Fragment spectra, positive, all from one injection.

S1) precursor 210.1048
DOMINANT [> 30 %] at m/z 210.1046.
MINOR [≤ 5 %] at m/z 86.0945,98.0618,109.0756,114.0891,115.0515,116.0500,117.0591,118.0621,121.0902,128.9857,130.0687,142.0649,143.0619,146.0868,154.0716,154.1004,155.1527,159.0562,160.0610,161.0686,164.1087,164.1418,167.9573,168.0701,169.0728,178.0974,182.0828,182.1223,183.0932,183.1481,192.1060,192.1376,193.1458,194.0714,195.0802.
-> Precursor loses HCN to 183.0932. Fragments with one fitting formula: 116.0500 C8H6N+, 109.0756 C6H9N2+. No formula scored well. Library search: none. tR 3.2 min.

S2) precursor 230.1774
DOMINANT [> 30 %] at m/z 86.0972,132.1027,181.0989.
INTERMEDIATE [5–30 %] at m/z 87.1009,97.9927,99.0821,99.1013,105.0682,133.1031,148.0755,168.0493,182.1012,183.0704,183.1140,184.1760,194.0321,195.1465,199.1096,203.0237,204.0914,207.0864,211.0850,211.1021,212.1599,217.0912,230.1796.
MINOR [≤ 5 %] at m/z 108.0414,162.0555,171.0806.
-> C12H24NO3+; most likely C12H23NO3 as [M+H]+. No structure assigned. A better scan would help confirm this. tR 3.2 min.
Peak formulas, by exact mass: 86.0972: C5H12N+; 132.1027: C6H14NO2+ loss of C6H10O

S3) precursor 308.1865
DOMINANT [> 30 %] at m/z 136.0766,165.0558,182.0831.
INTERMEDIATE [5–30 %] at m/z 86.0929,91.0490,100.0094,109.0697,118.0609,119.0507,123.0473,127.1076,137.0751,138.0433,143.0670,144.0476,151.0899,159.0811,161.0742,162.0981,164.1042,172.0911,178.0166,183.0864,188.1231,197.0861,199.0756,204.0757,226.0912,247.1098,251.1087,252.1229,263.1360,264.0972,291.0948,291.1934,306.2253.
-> Ion formula C17H26NO4+; adduct and structure open. A better scan would help confirm this. Much of the strong signal is not assigned to this ion. tR 3.3 min.

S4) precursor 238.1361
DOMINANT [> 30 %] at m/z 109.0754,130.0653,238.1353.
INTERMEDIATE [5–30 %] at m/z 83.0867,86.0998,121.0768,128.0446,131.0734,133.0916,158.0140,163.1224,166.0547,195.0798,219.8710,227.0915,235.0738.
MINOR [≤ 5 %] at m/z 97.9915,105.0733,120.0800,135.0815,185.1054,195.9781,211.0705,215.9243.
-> C15H16N3+; most likely C15H15N3 as [M+H]+. No structure assigned. Likely class: Indoles and derivatives. A better scan would help confirm this. tR 3.3 min.
Peak formulas, by exact mass: 83.0867: C6H11+; 109.0754: C6H9N2+; 121.0768: C7H9N2+; 130.0653: C9H8N+; 195.0798: C12H9N3+•; 238.1353: C15H16N3+ (precursor)
Candidates for C15H15N3 [M+H]+, with the chance of each: 6-[2-(1H-indol-6-yl)ethyl]pyridin-2-amine, Nc1cccc(CCc2ccc3cc[nH]c3c2)n1, p=33%; not listed, p=67%

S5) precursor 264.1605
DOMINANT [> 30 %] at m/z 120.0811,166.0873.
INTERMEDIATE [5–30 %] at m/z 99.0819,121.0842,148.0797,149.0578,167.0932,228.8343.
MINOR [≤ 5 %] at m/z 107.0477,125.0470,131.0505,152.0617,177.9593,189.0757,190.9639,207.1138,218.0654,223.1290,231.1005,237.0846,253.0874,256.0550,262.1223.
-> Tentatively Phe-C6:0, CCCCCC(=O)NC(Cc1ccccc1)C(=O)O or a related isomer (C15H21NO3, [M+H]+). Likely class: Carboxylic acids and derivatives. A better scan would help confirm this. tR 3.3 min.
Peak formulas, by exact mass: 120.0811: C8H10N+; 166.0873: C9H12NO2+ loss of C6H10O
Candidates for C15H21NO3 [M+H]+, with the chance of each: Phe-C6:0, CCCCCC(=O)NC(Cc1ccccc1)C(=O)O, p=38%; 2-(4-methylpentanoylamino)-3-phenylpropanoic acid, CC(C)CCC(=O)NC(Cc1ccccc1)C(=O)O, p=19%; not listed, p=43%

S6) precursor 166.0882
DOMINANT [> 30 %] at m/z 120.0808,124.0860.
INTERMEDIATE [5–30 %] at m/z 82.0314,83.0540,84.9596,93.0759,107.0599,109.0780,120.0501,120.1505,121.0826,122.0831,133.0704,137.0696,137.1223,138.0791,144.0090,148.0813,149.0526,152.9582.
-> Fragments with one fitting formula: 120.0808 C8H10N+. Commonly read as 120.0808 (phenylalanine immonium), though other structures fit. No formula scored well. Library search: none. tR 3.3 min.

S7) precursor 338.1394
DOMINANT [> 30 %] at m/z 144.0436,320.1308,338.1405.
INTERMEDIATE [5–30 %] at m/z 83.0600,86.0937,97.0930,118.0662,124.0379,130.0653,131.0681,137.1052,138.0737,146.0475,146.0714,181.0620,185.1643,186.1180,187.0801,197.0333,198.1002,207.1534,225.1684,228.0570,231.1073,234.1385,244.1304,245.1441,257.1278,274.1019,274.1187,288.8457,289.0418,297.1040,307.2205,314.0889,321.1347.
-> Ion formula probably C20H20NO4+. A better scan would help confirm this. Much of the strong signal is not assigned to this ion. tR 3.3 min.

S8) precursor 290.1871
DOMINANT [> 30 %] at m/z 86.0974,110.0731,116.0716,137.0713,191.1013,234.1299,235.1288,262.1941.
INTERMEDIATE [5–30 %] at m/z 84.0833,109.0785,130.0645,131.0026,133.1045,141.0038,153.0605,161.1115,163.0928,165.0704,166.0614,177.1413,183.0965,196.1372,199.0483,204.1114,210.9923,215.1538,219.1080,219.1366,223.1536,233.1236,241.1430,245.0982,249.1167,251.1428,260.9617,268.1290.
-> Precursor loses C2H5NO2 to 215.1538. Fragments with one fitting formula: 116.0716 C5H10NO2+, 86.0974 C5H12N+. Commonly read as 86.0974 (leucine or isoleucine immonium), though other structures fit. No formula scored well. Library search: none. tR 3.4 min.

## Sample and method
Sample origin: Escherichia coli
Instrument: maXis 4G
Study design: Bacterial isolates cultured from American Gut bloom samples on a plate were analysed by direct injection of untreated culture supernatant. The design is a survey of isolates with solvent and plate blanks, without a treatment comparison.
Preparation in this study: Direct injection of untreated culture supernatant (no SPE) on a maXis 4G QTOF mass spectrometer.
Extract: untreated, no SPE
Setting: American Gut bloom isolates
Material: culture supernatant
Method: direct injection, maXis 4G
Dataset: AMG Bloom Attack untreated supernatant
MassIVE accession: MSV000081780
